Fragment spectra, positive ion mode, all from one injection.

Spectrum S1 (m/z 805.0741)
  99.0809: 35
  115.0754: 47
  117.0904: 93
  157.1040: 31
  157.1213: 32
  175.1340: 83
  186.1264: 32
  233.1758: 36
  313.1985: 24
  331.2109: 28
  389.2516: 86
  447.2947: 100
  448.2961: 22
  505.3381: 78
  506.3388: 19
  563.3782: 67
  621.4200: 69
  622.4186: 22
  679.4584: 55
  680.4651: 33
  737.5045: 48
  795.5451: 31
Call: Low-mass fragments fit 99.0809 C6H11O+. No formula scored well. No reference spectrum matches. Retention 588 s.

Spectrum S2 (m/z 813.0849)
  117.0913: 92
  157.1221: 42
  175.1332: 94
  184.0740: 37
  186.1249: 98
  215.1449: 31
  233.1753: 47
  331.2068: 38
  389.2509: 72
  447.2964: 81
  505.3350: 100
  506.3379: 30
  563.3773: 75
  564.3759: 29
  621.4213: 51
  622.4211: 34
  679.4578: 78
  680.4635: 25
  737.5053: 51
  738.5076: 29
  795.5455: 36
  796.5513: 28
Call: Low-mass fragments fit 117.0913 C6H13O2+. No formula scored well. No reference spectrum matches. Retention 589 s.

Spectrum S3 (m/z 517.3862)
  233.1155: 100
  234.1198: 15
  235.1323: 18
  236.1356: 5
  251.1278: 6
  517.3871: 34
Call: Likely formula C30H54O5 ([M+Na]+, ion C30H54NaO5+). Retention 584 s.

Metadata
Species: Homo sapiens
Instrument: maXis
Preparation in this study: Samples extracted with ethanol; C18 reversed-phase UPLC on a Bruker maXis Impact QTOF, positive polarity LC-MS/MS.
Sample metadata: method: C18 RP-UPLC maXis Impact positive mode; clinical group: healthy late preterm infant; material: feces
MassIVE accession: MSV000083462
